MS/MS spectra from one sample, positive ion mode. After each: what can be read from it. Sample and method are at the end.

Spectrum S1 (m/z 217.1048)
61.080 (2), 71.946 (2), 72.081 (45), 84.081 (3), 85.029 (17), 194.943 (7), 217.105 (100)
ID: Reads as inorganic or metal-containing ion. This scan alone may not settle the call. Elutes at 0.5 min.

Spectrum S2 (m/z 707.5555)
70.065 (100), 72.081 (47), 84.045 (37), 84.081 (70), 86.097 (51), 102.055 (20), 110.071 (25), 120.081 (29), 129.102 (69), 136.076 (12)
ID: Small ions: 136.076 C8H10NO+, 129.102 C6H13N2O+, 120.081 C8H10N+, 110.071 C5H8N3+, 102.055 C4H8NO2+, 86.097 C5H12N+, 84.081 C5H10N+, 84.045 C4H6NO+, 72.081 C4H10N+, 70.065 C4H8N+. Possible markers: 120.081 (phenylalanine immonium), 110.071 (histidine immonium), 86.097 (leucine or isoleucine immonium). Candidate ion formulas, none certain: C41H75N2O7+ (score 0.14, explains 81%). Elutes at 3.7 min.

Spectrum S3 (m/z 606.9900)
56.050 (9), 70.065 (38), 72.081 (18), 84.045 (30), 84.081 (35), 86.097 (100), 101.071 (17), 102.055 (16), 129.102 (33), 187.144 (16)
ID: Small ions: 129.102 C6H13N2O+, 102.055 C4H8NO2+, 101.071 C4H9N2O+, 86.097 C5H12N+, 84.081 C5H10N+, 84.045 C4H6NO+, 72.081 C4H10N+, 70.065 C4H8N+, 56.050 C3H6N+. Possible markers: 86.097 (leucine or isoleucine immonium), 84.081 (lysine or pipecolate immonium), 84.045 (glutamate or glutamine fragment). Elutes at 3.7 min.

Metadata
Source: Mus musculus
Mass spectrometer: Q Exactive
Method: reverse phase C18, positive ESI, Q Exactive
Material: colon
Extract: methanol-water (1:1)
Data set: ABX 3D Mouse Plates 1-16
MassIVE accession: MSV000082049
